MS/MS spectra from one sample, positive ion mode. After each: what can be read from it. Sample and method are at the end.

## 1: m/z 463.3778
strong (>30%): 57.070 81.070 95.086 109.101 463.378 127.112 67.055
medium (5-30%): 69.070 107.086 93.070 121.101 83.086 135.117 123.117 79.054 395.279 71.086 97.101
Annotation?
Ion formula probably C29H51O4+. The call may need more than this one scan. (p = 0.63). RT = 530 s.
Annotated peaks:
463.378 = C29H51O4+ (precursor)
135.117 = C10H15+
127.112 = C8H15O+
123.117 = C9H15+
121.101 = C9H13+
109.101 = C8H13+
107.086 = C8H11+
97.101 = C7H13+
95.086 = C7H11+
93.070 = C7H9+
83.086 = C6H11+
81.070 = C6H9+
79.054 = C6H7+
71.086 = C5H11+
69.070 = C5H9+
67.055 = C5H7+
57.070 = C4H9+

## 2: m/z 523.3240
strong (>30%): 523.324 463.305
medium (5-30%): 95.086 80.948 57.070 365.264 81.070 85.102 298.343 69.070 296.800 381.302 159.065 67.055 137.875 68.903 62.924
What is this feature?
Ion formula probably C27H48NaO8+. (p = 0.57). RT = 541 s.
Annotated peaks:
523.324 = C27H48NaO8+ (precursor)
381.302 = C23H41O4+
159.065 = C7H11O4+
95.086 = C7H11+
85.102 = C6H13+
81.070 = C6H9+
69.070 = C5H9+
67.055 = C5H7+
57.070 = C4H9+
Chance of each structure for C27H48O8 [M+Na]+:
2,3-diacetyloxypropyl 12-acetyloxyoctadecanoate, CCCCCCC(CCCCCCCCCCC(=O)OCC(COC(C)=O)OC(C)=O)OC(C)=O, p=0.13
something else, p=0.87

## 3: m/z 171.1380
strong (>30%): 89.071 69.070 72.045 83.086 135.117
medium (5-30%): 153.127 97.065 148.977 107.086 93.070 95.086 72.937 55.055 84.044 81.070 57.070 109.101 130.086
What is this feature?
C10H19O2+; most likely C10H18O2 as [M+H]+. No structure assigned. (p = 0.93). RT = 529 s.
Annotated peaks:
153.127 = C10H17O+
135.117 = C10H15+
109.101 = C8H13+
107.086 = C8H11+
97.065 = C6H9O+
95.086 = C7H11+
93.070 = C7H9+
83.086 = C6H11+
81.070 = C6H9+
69.070 = C5H9+
57.070 = C4H9+
55.055 = C4H7+
Chance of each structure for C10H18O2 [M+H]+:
3-hexenyl butyrate, CCC=CCCOC(=O)CCC, p=0.11
delta-Decalactone, CCCCCC1CCCC(=O)O1, p=0.10
Citronellic acid, CC(C)=CCCC(C)CC(=O)O, p=0.06
3Z-Hexenyl isobutyrate, CCC=CCCOC(=O)C(C)C, p=0.04
something else, p=0.69

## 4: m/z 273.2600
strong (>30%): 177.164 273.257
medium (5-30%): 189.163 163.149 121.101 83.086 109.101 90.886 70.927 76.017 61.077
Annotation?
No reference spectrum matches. Formula: undetermined. Fragments with one fitting formula: 163.149 C12H19+, 61.077 C2H9N2+. RT = 533 s

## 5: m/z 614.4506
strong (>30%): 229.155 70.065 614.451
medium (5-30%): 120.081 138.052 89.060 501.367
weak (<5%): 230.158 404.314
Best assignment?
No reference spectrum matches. Formula: undetermined. Fragments with one fitting formula: 120.081 C8H10N+, 89.060 C4H9O2+, 70.065 C4H8N+. RT = 526 s

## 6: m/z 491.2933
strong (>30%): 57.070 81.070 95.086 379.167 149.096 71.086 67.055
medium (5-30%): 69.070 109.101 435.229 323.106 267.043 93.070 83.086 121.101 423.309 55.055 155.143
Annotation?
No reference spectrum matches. Formula: undetermined. Fragments with one fitting formula: 155.143 C10H19O+, 149.096 C10H13O+, 121.101 C9H13+, 109.101 C8H13+, 95.086 C7H11+, 93.070 C7H9+, 83.086 C6H11+, 81.070 C6H9+, 71.086 C5H11+, 69.070 C5H9+, 67.055 C5H7+, 57.070 C4H9+, 55.055 C4H7+. RT = 550 s

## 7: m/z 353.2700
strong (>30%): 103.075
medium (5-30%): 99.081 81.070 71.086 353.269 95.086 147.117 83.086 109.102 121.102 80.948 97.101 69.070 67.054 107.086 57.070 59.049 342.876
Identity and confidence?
Ion formula probably C21H37O4+. The call may need more than this one scan. (p = 0.55). RT = 558 s.
Annotated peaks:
353.269 = C21H37O4+ (precursor)
147.117 = C11H15+
121.102 = C9H13+
109.102 = C8H13+
107.086 = C8H11+
103.075 = C5H11O2+
99.081 = C6H11O+
97.101 = C7H13+
95.086 = C7H11+
83.086 = C6H11+
81.070 = C6H9+
71.086 = C5H11+
69.070 = C5H9+
67.054 = C5H7+
59.049 = C3H7O+
57.070 = C4H9+

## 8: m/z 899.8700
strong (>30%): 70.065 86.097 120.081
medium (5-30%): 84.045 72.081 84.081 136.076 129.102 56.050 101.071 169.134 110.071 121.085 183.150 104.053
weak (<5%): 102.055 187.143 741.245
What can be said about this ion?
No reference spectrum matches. Formula: undetermined. Fragments with one fitting formula: 169.134 C9H17N2O+, 136.076 C8H10NO+, 129.102 C6H13N2O+, 120.081 C8H10N+, 110.071 C5H8N3+, 101.071 C4H9N2O+, 86.097 C5H12N+, 84.081 C5H10N+, 84.045 C4H6NO+, 72.081 C4H10N+, 70.065 C4H8N+, 56.050 C3H6N+. RT = 725 s

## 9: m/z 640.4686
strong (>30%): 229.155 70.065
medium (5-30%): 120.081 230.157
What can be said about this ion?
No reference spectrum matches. Formula candidates: C38H62N3O5+ (75% of fragment height). Fragments with one fitting formula: 120.081 C8H10N+, 70.065 C4H8N+. RT = 532 s

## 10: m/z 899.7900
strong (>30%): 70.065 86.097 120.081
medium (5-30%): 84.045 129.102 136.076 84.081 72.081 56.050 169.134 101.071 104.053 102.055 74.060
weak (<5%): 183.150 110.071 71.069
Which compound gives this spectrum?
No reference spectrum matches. Formula: undetermined. Fragments with one fitting formula: 169.134 C9H17N2O+, 136.076 C8H10NO+, 129.102 C6H13N2O+, 120.081 C8H10N+, 102.055 C4H8NO2+, 101.071 C4H9N2O+, 86.097 C5H12N+, 84.081 C5H10N+, 84.045 C4H6NO+, 74.060 C3H8NO+, 72.081 C4H10N+, 70.065 C4H8N+, 56.050 C3H6N+. RT = 724 s

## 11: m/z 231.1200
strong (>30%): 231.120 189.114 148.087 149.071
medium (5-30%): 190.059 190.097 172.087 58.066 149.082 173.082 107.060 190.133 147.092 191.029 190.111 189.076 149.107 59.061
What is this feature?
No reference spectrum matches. Formula: undetermined. Fragments with one fitting formula: 149.107 C9H13N2+, 148.087 C8H10N3+, 147.092 C9H11N2+, 107.060 C6H7N2+. RT = 705 s

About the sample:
Source given for the study: food fermentation metagenome
MS platform: Q Exactive
Preparation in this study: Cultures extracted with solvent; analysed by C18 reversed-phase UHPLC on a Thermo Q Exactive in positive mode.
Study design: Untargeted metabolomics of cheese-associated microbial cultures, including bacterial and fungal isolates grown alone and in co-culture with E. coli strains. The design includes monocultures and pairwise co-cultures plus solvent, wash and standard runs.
Method: C18 RP-UHPLC positive, Q Exactive
Title: cheese cultures - Jan 2018
